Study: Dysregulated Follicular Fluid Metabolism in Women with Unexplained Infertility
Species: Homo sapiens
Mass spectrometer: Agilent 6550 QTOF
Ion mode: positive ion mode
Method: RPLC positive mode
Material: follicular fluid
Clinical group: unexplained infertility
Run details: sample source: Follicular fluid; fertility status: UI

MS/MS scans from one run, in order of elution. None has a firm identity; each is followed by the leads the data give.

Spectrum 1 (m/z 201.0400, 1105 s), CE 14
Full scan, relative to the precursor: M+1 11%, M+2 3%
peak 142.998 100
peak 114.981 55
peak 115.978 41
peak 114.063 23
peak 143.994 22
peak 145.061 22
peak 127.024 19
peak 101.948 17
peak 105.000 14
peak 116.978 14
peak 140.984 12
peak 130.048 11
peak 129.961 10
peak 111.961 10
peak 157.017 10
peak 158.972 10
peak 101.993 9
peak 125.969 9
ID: Unassigned.

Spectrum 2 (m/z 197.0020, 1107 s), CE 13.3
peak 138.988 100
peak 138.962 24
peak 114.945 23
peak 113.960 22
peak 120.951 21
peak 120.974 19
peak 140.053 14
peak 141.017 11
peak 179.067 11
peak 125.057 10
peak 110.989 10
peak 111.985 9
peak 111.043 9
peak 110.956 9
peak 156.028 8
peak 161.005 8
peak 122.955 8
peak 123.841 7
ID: Unassigned.

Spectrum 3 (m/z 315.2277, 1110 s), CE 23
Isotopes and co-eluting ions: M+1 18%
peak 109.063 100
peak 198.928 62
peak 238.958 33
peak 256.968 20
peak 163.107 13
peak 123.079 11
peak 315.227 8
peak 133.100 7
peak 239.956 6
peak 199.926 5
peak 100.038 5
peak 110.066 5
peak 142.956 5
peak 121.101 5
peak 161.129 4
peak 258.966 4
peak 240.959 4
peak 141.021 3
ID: Likely progesterone, CC(=O)C1CCC2C3CCC4=CC(=O)CCC4(C)C3CCC12C (C21H30O2, [M+H]+). Some main peaks are unassigned, so the spectrum may be mixed.

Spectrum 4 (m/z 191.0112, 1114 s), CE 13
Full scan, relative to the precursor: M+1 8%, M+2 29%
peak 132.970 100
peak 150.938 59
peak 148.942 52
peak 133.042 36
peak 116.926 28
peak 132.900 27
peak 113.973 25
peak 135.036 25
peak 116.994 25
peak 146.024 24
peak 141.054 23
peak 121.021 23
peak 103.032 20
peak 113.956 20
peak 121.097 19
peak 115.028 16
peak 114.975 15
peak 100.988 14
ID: Unassigned.

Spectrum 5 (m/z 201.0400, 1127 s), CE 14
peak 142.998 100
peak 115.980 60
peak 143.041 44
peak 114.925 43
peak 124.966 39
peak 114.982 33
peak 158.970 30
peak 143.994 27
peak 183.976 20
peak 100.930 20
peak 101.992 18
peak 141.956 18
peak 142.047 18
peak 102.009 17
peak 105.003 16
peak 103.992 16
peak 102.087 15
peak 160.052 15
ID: Not annotated.

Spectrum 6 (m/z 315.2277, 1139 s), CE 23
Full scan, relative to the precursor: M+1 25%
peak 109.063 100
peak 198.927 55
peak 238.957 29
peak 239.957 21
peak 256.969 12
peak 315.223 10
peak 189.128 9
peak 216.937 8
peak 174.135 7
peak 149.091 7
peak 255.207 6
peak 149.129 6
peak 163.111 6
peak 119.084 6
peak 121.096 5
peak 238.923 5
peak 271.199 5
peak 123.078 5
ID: By mass alone: 163.111 C11H15O+, 149.091 C5H13N2O3+, 121.096 C4H13N2O2+, 119.084 C9H11+.

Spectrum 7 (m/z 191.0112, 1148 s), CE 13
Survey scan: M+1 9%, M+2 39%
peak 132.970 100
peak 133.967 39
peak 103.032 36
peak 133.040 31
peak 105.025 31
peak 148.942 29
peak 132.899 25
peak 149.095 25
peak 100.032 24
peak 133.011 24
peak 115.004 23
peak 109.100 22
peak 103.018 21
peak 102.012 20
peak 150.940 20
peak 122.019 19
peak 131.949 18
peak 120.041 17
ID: Not annotated.

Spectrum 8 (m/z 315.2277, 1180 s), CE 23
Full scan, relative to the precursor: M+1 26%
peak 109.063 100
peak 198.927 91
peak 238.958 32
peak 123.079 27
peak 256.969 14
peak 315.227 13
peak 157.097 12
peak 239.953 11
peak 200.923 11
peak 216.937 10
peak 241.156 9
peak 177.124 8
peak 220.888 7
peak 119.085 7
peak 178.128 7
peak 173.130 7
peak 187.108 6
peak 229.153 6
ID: Likely progesterone, CC(=O)C1CCC2C3CCC4=CC(=O)CCC4(C)C3CCC12C (C21H30O2, [M+H]+). Some main peaks are unassigned, so the spectrum may be mixed.

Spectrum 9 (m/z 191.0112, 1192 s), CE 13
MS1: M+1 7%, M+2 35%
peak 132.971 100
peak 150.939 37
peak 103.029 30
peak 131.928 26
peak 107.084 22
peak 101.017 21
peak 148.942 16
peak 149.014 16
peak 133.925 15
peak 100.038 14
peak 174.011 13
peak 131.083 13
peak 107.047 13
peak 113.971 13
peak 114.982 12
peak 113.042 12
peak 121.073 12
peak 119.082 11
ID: By mass alone: 100.038 C4H6NO2+.

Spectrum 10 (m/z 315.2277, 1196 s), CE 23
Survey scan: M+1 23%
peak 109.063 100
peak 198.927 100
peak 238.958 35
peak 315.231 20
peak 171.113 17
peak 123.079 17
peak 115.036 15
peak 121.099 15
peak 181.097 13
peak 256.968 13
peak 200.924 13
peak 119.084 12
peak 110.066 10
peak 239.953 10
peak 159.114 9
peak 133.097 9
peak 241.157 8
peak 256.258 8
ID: By mass alone: 119.084 C9H11+.

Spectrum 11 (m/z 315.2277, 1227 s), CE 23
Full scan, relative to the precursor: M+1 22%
peak 109.064 100 [C7H9O+]
peak 198.927 40
peak 238.959 26
peak 145.099 19
peak 258.964 13
peak 256.969 10
peak 239.955 8
peak 216.936 7
peak 121.097 6
peak 147.114 6
peak 315.225 6 [C19H32NaO2+ (precursor)]
peak 149.129 5
peak 200.921 5
peak 140.964 5
peak 279.207 5
peak 109.099 5
peak 297.222 5
peak 257.967 4
ID: Best ion formula, uncertain: C19H32NaO2+. A better scan would help confirm this. (p = 0.70)

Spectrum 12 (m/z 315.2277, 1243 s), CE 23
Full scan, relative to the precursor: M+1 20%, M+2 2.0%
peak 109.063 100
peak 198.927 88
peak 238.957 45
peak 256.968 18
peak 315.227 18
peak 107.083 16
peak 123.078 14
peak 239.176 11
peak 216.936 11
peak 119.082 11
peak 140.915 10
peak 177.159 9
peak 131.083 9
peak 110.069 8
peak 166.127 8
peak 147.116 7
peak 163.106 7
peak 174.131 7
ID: Likely progesterone, CC(=O)C1CCC2C3CCC4=CC(=O)CCC4(C)C3CCC12C (C21H30O2, [M+H]+). Some main peaks are unassigned, so the spectrum may be mixed.

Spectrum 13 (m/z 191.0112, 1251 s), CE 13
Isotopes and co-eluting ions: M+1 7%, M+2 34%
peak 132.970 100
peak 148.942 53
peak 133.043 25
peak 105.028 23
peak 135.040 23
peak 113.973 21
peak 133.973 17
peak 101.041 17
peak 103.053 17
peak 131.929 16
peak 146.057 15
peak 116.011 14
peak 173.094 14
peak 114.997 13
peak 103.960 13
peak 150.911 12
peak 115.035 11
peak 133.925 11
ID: No confident match or formula.

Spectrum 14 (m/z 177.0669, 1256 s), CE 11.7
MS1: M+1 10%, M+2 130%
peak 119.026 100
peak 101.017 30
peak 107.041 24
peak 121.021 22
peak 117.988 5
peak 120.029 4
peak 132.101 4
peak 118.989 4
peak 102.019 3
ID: Formula candidates: C6H13N2O2S+ 0.11.

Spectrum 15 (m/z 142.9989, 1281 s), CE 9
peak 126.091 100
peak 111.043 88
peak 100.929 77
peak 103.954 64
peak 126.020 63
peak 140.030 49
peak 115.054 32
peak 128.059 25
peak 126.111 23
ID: Unassigned.

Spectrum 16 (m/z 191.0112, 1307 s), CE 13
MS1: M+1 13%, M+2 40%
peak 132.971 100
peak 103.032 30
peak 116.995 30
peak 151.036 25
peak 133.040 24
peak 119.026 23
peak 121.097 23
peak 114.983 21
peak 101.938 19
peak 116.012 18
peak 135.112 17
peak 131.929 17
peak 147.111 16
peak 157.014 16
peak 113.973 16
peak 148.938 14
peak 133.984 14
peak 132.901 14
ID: No annotation.

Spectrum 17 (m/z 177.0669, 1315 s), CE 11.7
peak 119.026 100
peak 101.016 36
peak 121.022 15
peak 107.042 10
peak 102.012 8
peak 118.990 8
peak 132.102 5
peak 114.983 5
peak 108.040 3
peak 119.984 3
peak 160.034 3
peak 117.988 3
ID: Formula candidates: C6H13N2O2S+ 0.42.

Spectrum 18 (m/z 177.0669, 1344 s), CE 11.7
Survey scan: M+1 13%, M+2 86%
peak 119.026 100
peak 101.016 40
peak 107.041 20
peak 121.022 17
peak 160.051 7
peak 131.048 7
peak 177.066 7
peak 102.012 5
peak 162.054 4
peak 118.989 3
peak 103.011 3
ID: Formula candidates: C6H13N2O2S+ 0.46.

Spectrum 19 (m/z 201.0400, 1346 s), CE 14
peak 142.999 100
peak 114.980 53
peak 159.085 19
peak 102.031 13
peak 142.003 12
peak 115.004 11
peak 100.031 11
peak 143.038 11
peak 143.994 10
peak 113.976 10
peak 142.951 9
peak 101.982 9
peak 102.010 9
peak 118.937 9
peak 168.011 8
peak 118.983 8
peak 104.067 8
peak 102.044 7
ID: Not annotated.

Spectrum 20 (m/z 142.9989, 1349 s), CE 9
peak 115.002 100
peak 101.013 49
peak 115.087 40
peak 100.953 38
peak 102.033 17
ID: Losses from the precursor: C3H6 to 100.953. By mass alone: 115.002 C4H3O4+.

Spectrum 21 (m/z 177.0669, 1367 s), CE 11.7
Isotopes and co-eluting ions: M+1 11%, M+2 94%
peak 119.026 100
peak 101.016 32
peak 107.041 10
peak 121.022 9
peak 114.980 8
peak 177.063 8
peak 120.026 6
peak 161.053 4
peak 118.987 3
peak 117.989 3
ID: Formula candidates: C6H13N2O2S+ 0.10.

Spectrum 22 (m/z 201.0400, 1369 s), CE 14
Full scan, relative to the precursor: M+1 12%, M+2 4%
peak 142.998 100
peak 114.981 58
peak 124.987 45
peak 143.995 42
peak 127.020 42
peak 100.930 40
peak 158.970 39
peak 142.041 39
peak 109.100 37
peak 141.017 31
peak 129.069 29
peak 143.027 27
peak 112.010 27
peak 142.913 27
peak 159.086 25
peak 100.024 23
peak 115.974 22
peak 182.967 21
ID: Unknown.

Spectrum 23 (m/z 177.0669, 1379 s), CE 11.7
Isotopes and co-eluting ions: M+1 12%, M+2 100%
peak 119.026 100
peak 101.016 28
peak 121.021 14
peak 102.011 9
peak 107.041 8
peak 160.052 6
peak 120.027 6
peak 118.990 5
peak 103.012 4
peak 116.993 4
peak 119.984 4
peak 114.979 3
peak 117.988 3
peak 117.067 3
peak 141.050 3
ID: Formula candidates: C6H13N2O2S+ 0.12.
